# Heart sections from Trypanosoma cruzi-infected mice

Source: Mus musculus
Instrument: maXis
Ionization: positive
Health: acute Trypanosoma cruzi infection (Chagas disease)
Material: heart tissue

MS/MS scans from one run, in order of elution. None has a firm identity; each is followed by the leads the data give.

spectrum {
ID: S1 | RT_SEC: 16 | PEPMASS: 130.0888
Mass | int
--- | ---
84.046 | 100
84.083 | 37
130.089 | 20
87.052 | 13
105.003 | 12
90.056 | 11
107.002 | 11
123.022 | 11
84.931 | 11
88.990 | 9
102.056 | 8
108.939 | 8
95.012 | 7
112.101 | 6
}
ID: Losses from the precursor: CH2O2 to 84.083, C2H6O to 84.046. Low-mass fragments fit 102.056 C4H8NO2+, 90.056 C3H8NO2+. No formula scored well. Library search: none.

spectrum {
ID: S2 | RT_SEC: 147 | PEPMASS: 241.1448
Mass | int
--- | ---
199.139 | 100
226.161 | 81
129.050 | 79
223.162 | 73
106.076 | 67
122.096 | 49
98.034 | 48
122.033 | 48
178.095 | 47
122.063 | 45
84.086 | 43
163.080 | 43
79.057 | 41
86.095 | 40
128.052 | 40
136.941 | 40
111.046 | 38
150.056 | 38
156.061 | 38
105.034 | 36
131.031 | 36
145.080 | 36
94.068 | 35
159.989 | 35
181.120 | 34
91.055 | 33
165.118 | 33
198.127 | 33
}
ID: Low-mass fragments fit 111.046 C6H7O2+, 86.095 C5H12N+. Often a marker: 86.095 (leucine or isoleucine immonium); isomers are possible. No formula scored well. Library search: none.

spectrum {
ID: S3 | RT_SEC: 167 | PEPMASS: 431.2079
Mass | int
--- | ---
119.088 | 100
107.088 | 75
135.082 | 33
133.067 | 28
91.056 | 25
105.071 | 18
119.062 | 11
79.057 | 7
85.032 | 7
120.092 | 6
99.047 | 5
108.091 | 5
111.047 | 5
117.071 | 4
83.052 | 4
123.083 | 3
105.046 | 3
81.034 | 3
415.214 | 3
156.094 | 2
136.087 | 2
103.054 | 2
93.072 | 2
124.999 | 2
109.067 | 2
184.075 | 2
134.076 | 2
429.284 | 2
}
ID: Best ion formula, uncertain: C24H31O7+. A better scan would help confirm this. Much of the strong signal is not assigned to this ion.

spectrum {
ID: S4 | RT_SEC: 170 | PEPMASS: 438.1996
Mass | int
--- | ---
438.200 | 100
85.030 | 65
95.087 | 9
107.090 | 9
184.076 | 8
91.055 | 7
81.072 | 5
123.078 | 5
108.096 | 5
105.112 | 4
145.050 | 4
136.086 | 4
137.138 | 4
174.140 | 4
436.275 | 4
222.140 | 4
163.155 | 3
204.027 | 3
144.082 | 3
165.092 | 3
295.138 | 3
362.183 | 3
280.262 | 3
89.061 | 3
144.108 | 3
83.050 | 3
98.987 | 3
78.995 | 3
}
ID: Low-mass fragments fit 163.155 C6H19N4O+, 144.082 C10H10N+, 105.112 C3H13N4+, 95.087 C7H11+, 91.055 C7H7+. No formula scored well. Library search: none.

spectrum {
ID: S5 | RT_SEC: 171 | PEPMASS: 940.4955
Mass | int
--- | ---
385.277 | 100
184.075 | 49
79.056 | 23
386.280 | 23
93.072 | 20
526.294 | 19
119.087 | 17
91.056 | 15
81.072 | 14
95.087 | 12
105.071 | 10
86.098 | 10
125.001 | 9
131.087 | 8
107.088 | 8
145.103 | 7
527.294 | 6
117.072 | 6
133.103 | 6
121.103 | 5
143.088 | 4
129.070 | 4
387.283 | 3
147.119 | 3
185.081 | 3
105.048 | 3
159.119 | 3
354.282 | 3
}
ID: Low-mass fragments fit 121.103 C9H13+, 95.087 C7H11+, 86.098 C5H12N+. No formula scored well. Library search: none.

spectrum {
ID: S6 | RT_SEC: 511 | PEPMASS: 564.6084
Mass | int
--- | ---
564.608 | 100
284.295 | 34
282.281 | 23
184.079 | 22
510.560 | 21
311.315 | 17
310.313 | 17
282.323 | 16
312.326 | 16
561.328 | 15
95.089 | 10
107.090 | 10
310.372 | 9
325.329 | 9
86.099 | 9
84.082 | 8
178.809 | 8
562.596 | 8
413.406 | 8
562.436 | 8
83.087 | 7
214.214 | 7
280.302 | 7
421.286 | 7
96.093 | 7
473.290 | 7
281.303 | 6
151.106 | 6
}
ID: Low-mass fragments fit 84.082 C5H10N+, 83.087 C6H11+. Often a marker: 84.082 (lysine or pipecolate immonium); isomers are possible. No formula scored well. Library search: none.
